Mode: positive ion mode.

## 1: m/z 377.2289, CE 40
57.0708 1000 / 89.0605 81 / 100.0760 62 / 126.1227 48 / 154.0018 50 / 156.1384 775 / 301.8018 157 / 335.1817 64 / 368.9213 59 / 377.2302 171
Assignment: Low-mass fragments fit 100.0760 C5H10NO+, 89.0605 C4H9O2+, 57.0708 C4H9+. Formula: undetermined. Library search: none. The spectrum may be mixed. Eluted at 2.7 min.

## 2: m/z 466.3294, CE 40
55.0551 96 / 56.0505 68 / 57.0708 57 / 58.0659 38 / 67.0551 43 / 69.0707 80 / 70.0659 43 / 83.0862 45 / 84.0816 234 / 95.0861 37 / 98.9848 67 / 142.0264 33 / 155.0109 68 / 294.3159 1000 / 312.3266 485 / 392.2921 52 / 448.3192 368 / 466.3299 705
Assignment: Ion formula C23H49NO6P+; adduct and structure open. Eluted at 2.7 min.

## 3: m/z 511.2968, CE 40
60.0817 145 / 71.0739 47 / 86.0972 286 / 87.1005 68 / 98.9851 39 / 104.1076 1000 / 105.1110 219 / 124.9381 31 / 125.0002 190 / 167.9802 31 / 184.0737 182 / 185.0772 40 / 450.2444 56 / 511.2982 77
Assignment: Low-mass fragments fit 104.1076 C5H14NO+, 86.0972 C5H12N+, 60.0817 C3H10N+. Formula: undetermined. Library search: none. The spectrum may be mixed. Eluted at 2.7 min.

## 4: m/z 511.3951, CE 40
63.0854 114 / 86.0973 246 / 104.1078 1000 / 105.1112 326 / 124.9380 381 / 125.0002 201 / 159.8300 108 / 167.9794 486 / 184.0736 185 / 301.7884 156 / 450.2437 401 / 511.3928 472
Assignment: Tentative composition C26H57NO6P+. What was isolated is the M+1 isotope of that ion. Eluted at 2.7 min.

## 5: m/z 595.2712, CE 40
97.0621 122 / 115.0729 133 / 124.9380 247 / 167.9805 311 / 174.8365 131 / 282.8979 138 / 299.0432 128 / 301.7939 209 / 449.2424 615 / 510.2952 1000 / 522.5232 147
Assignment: Tentative composition C28H44NaO12+. Another ion of the same compound would help confirm this. Some main peaks are unassigned, so the spectrum may be mixed. Eluted at 2.7 min.

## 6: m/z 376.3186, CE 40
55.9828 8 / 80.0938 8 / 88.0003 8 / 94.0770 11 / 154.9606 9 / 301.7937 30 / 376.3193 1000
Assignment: Ion formula C22H43NNaO2+; adduct and structure open. Another ion of the same compound would help confirm this. Eluted at 2.7 min.

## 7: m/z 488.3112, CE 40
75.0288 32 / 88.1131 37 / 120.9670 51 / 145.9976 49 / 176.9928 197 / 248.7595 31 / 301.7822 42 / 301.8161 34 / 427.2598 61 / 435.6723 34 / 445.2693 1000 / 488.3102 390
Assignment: Ion formula C23H48NNaO6P+; adduct and structure open. Another ion of the same compound would help confirm this. Eluted at 2.7 min.

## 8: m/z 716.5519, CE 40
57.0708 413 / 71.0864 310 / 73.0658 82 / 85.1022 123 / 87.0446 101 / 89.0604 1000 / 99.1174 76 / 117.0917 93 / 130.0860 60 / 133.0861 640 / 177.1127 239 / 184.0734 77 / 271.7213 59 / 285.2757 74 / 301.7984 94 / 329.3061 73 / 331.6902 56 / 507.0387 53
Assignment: [M+NH4]+ of C36H74O12; a weak lead is CCCCCCCCCCCCCCOCCOCCOCCOCCOCCOCCOCCOCCOCCOCCOCCO or something close to it. Likely class: Organooxygen compounds. Eluted at 2.7 min.
Peak formulas, by exact mass: 57.0708 = C4H9+; 71.0864 = C5H11+; 73.0658 = C4H9O+; 85.1022 = C6H13+; 87.0446 = C4H7O2+; 89.0604 = C4H9O2+; 99.1174 = C7H15+; 117.0917 = C6H13O2+; 133.0861 = C6H13O3+; 177.1127 = C8H17O4+; 329.3061 = C20H41O3+
Possible structures for C36H74O12 [M+NH4]+ (probability): CCCCCCCCCCCCCCOCCOCCOCCOCCOCCOCCOCCOCCOCCOCCOCCO 55%; not listed 45%

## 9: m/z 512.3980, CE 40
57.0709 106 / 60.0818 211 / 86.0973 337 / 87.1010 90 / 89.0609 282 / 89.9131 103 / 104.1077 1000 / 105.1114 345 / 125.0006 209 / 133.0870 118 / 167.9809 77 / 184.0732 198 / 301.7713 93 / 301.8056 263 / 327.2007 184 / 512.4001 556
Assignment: Tentatively the lipid PC O-18:0 (C26H56NO6P, [M+H]+). What was isolated is the M+2 isotope of that ion. Eluted at 2.7 min.

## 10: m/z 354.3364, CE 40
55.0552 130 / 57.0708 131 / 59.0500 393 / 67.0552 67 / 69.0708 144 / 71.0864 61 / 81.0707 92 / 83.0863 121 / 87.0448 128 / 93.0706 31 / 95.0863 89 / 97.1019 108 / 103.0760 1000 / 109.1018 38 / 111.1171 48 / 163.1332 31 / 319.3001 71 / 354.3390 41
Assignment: Tentative composition C22H44NO2+. The spectrum may be mixed. Eluted at 2.7 min.
Peak formulas, by exact mass: 55.0552 = C4H7+; 57.0708 = C4H9+; 59.0500 = C3H7O+; 67.0552 = C5H7+; 69.0708 = C5H9+; 71.0864 = C5H11+; 81.0707 = C6H9+; 83.0863 = C6H11+; 87.0448 = C4H7O2+; 95.0863 = C7H11+; 97.1019 = C7H13+; 103.0760 = C5H11O2+; 111.1171 = C8H15+; 354.3390 = precursor

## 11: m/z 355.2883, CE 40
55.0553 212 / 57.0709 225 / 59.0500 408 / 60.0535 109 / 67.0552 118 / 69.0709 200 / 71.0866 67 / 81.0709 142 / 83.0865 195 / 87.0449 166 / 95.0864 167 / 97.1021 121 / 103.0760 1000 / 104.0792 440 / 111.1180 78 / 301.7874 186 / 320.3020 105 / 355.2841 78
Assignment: C17H40NO6+; most likely C17H36O6 as [M+NH4]+. No structure assigned. Likely class: Organooxygen compounds. What was isolated is the M+1 isotope of that ion. The spectrum may be mixed. Eluted at 2.7 min.

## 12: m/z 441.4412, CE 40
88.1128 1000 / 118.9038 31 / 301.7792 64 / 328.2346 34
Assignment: Tentative composition C27H57N2O2+. Eluted at 2.7 min.
Peak formulas, by exact mass: 88.1128 = C5H14N+

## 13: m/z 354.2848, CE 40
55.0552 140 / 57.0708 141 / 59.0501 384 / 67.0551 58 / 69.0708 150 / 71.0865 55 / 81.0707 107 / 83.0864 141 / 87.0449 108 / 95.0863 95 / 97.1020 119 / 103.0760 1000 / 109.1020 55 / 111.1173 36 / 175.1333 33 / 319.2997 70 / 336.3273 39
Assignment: C17H40NO6+; most likely C17H36O6 as [M+NH4]+. No structure assigned. Likely class: Organooxygen compounds. Eluted at 2.7 min.
Peak formulas, by exact mass: 55.0552 = C4H7+; 57.0708 = C4H9+; 59.0501 = C3H7O+; 67.0551 = C5H7+; 69.0708 = C5H9+; 71.0865 = C5H11+; 81.0707 = C6H9+; 83.0864 = C6H11+; 87.0449 = C4H7O2+; 95.0863 = C7H11+; 97.1020 = C7H13+; 103.0760 = C5H11O2+; 109.1020 = C8H13+
Possible structures for C17H36O6 [M+NH4]+ (probability): CCCCOCCOCCOCOCCOCCOCCCC 36%; not listed 64%

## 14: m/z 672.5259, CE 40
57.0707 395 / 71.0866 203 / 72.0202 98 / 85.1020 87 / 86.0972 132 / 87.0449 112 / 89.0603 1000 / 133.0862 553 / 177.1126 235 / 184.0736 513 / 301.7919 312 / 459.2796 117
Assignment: Low-mass fragments fit 89.0603 C4H9O2+, 87.0449 C4H7O2+, 86.0972 C5H12N+, 85.1020 C6H13+, 57.0707 C4H9+. Formula: undetermined. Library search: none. Eluted at 2.7 min.

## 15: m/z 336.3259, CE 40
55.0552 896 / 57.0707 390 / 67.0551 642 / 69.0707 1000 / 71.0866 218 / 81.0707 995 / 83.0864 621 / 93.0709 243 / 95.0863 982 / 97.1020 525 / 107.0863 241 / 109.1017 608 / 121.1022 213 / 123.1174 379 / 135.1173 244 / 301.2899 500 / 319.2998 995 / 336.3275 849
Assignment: Tentatively the lipid FA 22:2 amide (C22H41NO, [M+H]+). Eluted at 2.7 min.
Peak formulas, by exact mass: 55.0552 = C4H7+; 57.0707 = C4H9+; 67.0551 = C5H7+; 69.0707 = C5H9+; 71.0866 = C5H11+; 81.0707 = C6H9+; 83.0864 = C6H11+; 93.0709 = C7H9+; 95.0863 = C7H11+; 97.1020 = C7H13+; 107.0863 = C8H11+; 109.1017 = C8H13+; 121.1022 = C9H13+; 123.1174 = C9H15+; 135.1173 = C10H15+; 301.2899 = C22H37+ (H2O + NH3 lost); 336.3275 = precursor

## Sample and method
Species: Homo sapiens
Instrument: Thermo Q Exactive HF hybrid Orbitrap
Material: A549 cells
Strain: A549
Treatment: mock infection (DMEM only)
Time: 4 days
Project: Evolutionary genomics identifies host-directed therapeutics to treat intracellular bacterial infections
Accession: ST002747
